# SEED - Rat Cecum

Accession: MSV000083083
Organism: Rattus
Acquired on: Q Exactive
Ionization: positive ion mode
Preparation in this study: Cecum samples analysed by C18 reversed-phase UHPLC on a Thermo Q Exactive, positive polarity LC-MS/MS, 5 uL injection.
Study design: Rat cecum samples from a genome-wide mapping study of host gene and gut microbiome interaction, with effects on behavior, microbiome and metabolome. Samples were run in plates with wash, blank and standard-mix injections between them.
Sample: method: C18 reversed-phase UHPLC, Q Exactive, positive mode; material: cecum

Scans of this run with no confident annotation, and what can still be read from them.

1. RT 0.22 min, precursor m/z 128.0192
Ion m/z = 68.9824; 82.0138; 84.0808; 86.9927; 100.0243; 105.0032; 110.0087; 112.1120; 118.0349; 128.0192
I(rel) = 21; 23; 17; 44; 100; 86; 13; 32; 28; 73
Likely magnesium adduct ion: MgC3H6NO3+.

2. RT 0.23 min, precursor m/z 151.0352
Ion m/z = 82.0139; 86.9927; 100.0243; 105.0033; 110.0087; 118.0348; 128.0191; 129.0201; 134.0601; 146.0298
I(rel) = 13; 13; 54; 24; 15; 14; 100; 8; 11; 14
Likely magnesium adduct ion: MgC5H7N2O2+.

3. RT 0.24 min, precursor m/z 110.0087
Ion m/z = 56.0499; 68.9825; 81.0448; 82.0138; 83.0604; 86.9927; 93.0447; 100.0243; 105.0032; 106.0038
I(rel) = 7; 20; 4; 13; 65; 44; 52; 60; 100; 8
Likely magnesium adduct ion: MgC3H4NO2+.

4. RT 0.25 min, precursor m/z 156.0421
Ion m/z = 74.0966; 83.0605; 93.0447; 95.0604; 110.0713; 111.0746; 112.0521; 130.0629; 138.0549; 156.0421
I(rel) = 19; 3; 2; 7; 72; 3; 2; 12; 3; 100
Reads as inorganic or metal-containing ion. This scan alone may not settle the call.

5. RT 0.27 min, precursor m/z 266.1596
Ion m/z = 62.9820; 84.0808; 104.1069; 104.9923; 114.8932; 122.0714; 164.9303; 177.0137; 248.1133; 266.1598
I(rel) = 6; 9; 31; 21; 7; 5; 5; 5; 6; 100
Tentative composition C11H24NO6+. Another ion of the same compound would help confirm this.

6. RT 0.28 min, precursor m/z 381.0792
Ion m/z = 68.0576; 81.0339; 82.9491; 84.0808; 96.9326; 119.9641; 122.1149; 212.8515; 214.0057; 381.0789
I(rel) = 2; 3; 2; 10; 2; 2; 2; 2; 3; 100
Reads as inorganic or metal-containing ion. This scan alone may not settle the call.

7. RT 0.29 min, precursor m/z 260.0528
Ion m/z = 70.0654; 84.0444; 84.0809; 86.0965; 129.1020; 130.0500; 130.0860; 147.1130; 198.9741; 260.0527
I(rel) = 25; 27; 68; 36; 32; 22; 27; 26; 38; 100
Tentative composition C11H11NNaO5+. Another ion of the same compound would help confirm this.

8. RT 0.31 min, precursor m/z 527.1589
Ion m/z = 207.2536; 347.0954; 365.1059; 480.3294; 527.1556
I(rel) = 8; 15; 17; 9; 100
annotation = -; C12H20NaO10+; C12H22NaO11+; -; C18H32NaO16+ (precursor)
Tentative composition C18H32NaO16+. Class: Organooxygen compounds.

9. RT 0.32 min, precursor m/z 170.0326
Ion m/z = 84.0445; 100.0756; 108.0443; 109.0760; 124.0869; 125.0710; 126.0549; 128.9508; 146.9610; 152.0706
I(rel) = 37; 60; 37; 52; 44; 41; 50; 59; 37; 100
Reads as inorganic or metal-containing ion. This scan alone may not settle the call.

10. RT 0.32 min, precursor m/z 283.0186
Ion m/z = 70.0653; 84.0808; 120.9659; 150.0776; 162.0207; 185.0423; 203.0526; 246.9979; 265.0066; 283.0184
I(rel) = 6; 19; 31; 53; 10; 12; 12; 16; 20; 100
Neutral losses: 2 H2O to 246.9979, HPO3 to 203.0526, H3PO4 to 185.0423, C6H10O5 to 120.9659. Fragments with one fitting formula: 70.0653 C4H8N+.

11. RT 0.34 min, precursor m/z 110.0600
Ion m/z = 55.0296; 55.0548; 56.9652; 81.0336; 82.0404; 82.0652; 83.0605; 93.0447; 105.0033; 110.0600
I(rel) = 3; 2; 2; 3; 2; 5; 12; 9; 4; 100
Tentative composition C6H8NO+.

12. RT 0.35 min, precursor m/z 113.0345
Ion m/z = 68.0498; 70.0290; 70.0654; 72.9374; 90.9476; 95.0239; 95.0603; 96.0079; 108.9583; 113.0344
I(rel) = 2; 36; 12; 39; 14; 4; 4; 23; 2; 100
Likely Uracil, O=c1cc[nH]c(=O)[nH]1 (C4H4N2O2, [M+H]+).

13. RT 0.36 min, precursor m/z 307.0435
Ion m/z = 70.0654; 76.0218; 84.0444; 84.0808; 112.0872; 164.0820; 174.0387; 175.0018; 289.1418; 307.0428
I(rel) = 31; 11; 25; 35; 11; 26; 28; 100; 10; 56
annotation = C4H8N+; -; C4H6NO+; C5H10N+; C5H10N3+; C8H10N3O+; -; C5H4KN4O+; -; C10H12KN4O5+ (precursor)
Likely Inosine, O=c1nc[nH]c2c1ncn2C1OC(CO)C(O)C1O (C10H12N4O5, [M+K]+).

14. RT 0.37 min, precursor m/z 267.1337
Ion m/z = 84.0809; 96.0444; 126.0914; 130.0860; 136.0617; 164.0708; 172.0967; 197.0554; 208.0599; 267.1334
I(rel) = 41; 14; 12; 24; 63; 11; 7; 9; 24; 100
annotation = C5H10N+; C5H6NO+; C7H12NO+; C6H12NO2+; -; C9H10NO2+; C8H14NO3+ loss of C5H5NO; C8H9N2O4+ loss of C5H10; C10H10NO4+ loss of C3H9N; C13H19N2O4+ (precursor)
Tentative composition C13H19N2O4+. Another ion of the same compound would help confirm this.

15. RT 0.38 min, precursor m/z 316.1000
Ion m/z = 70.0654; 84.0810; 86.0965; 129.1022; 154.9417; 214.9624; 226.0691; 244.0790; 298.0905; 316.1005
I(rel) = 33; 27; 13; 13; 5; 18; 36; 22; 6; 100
annotation = C4H8N+; C5H10N+; C5H12N+; -; -; -; C8H13NNaO5+ loss of C3H6O3; C8H15NNaO6+ loss of C3H4O2; C11H17NNaO7+ loss of H2O; C11H19NNaO8+ (precursor)
Likely N-Acetylmuramic Acid, CC(=O)NC1C(O)OC(CO)C(O)C1OC(C)C(=O)O (C11H19NO8, [M+Na]+). Class: Organooxygen compounds.
Ranked candidates for C11H19NO8 [M+Na]+: N-Acetylmuramic Acid, CC(=O)NC1C(O)OC(CO)C(O)C1OC(C)C(=O)O: 0.86; something else: 0.14

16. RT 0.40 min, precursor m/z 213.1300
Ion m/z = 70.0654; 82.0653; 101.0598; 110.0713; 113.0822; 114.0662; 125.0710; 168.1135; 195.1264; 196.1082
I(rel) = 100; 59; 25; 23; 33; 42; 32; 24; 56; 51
Not annotated.

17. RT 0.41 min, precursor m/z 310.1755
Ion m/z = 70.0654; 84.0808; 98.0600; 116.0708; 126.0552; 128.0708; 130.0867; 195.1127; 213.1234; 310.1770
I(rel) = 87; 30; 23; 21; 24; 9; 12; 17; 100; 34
annotation = C4H8N+; C5H10N+; C5H8NO+; C5H10NO2+; C6H8NO2+; C6H10NO2+; C6H12NO2+; C10H15N2O2+; C10H17N2O3+ loss of C5H7NO; C15H24N3O4+ (precursor)
Likely Pro-Pro-Pro, O=C(O)C1CCCN1C(=O)C1CCCN1C(=O)C1CCCN1 or a close isomer (C15H23N3O4, [M+H]+). Class: Polypeptides.
Ranked candidates for C15H23N3O4 [M+H]+: Pro-Pro-Pro, O=C(O)C1CCCN1C(=O)C1CCCN1C(=O)C1CCCN1: 0.77; something else: 0.23

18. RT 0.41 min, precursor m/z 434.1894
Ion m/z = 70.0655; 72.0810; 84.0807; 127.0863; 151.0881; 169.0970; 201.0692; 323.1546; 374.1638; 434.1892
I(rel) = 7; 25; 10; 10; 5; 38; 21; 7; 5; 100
annotation = C4H8N+; C4H10N+; C5H10N+; C6H11N2O+; -; C8H13N2O2+; -; C15H23N4O2S+; -; C17H32N5O4S2+ (precursor)
Tentative composition C17H32N5O4S2+.

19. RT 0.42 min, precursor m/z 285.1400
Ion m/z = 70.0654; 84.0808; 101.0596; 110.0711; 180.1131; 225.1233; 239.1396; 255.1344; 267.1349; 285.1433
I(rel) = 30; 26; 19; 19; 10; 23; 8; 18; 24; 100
Fragments with one fitting formula: 84.0808 C5H10N+, 70.0654 C4H8N+. Commonly read as 84.0808 (lysine or pipecolate immonium), 70.0654 (proline immonium), though other structures fit.

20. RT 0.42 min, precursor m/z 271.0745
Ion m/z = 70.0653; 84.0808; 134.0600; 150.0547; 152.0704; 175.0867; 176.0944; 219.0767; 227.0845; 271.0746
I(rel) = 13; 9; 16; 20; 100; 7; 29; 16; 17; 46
annotation = C4H8N+; C5H10N+; C8H8NO+; C8H8NO2+; C8H10NO2+; C10H11N2O+ loss of CH4O3S; C10H12N2O+•; C11H11N2O3+ loss of H4OS; C10H15N2O2S+ loss of CO2; C11H15N2O4S+ (precursor)
Tentative composition C11H15N2O4S+.
Ranked candidates for C11H14N2O4S [M+H]+: Cc1ncc(CO)c(C2NC(C(=O)O)CS2)c1O: 0.33; something else: 0.67

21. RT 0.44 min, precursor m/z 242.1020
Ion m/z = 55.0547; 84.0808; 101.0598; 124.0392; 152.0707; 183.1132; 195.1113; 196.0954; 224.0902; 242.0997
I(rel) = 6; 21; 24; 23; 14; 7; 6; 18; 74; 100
Fragments with one fitting formula: 152.0707 C8H10NO2+, 124.0392 C6H6NO2+, 101.0598 C5H9O2+, 84.0808 C5H10N+, 55.0547 C4H7+. Commonly read as 84.0808 (lysine or pipecolate immonium), though other structures fit.

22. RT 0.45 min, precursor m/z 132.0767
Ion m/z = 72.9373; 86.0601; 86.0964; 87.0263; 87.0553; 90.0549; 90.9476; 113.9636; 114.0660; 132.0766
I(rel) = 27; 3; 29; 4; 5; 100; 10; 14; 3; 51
annotation = -; -; -; -; C3H7N2O+ loss of CH3NO; C3H8NO2+ loss of CH2N2; -; -; -; C4H10N3O2+ (precursor)
Likely Creatine, CN(CC(=O)O)C(=N)N (C4H9N3O2, [M+H]+). Class: Carboxylic acids and derivatives.
Ranked candidates for C4H9N3O2 [M+H]+: Creatine, CN(CC(=O)O)C(=N)N: 0.87; something else: 0.13

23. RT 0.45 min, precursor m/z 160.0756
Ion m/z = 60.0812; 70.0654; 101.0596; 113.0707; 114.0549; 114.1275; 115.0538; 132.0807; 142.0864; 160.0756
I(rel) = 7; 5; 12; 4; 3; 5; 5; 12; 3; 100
Ion C10H10NO+, likely [M+H]+ of C10H9NO; structure open.

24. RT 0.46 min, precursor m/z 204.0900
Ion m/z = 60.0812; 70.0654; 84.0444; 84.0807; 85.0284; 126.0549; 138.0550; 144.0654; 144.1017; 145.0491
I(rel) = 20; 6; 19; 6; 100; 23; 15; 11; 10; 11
Fragments with one fitting formula: 138.0550 C7H8NO2+, 84.0807 C5H10N+, 84.0444 C4H6NO+, 70.0654 C4H8N+, 60.0812 C3H10N+. Commonly read as 84.0444 (glutamate or glutamine fragment), though other structures fit.

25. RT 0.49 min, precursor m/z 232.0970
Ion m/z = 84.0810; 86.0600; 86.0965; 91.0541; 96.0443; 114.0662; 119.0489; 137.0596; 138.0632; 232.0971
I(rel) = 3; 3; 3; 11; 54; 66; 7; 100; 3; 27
annotation = -; -; -; C7H7+; C5H6NO+; -; C8H7O+; C8H9O2+ loss of C5H5NO; -; C13H14NO3+ (precursor)
Tentative composition C13H14NO3+.
Ranked candidates for C13H14NO3 [M]+: Oc1ccc[n+](CCc2ccc(O)c(O)c2)c1 (in silico): 0.18; something else: 0.82

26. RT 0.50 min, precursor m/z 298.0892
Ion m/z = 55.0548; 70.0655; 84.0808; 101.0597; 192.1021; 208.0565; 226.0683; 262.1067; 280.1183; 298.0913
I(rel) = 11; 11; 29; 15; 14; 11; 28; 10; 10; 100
annotation = C4H7+; C4H8N+; C5H10N+; C5H9O2+; -; -; C8H13NNaO5+ loss of C3H4O2; -; -; C11H17NNaO7+ (precursor)
Ion C11H17NNaO7+, likely [M+Na]+ of C11H17NO7; structure open. This scan alone may not settle the call.
Ranked candidates for C11H17NO7 [M+Na]+: CC(O)=NC1C2OCC(O2)C(O)C1OC(C)C(=O)O: 0.43; CC(=O)NC1C2COC(O2)C(O)C1OC(C)C(=O)O: 0.04; something else: 0.53

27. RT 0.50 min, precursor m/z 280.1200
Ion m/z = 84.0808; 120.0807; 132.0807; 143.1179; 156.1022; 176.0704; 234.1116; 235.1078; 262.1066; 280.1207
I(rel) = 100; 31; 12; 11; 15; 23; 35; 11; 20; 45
annotation = C5H10N+; C8H10N+; C9H10N+; -; C8H14NO2+; C10H10NO2+; C13H16NO3+ loss of CH2O2; -; C14H16NO4+ loss of H2O; C14H18NO5+ (precursor)
Tentative composition C14H18NO5+.

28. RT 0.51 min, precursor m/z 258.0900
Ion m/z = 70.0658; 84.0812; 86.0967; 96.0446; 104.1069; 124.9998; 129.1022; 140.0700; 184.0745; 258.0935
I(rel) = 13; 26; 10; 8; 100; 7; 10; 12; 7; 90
Fragments with one fitting formula: 129.1022 C6H13N2O+, 104.1069 C5H14NO+, 96.0446 C5H6NO+, 86.0967 C5H12N+, 84.0812 C5H10N+. Commonly read as 104.1069 (choline), 84.0812 (lysine or pipecolate immonium), though other structures fit. Ranked ion formulas (unconfirmed): C10H16N3O3S+, score 0.32.

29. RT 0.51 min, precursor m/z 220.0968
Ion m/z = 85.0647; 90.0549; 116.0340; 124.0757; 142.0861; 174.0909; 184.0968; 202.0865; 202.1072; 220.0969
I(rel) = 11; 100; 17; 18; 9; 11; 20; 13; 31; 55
annotation = C5H9O+; C3H8NO2+; C4H6NO3+; C7H10NO+ loss of C5H4O2; -; C11H12NO+ loss of CH2O2; -; C12H12NO2+ loss of H2O; -; C12H14NO3+ (precursor)
Tentative composition C12H14NO3+.

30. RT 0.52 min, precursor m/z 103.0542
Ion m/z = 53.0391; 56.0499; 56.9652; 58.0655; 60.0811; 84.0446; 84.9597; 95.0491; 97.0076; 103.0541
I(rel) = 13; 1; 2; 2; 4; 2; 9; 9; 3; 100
Ion formula C8H7+; adduct and structure open.
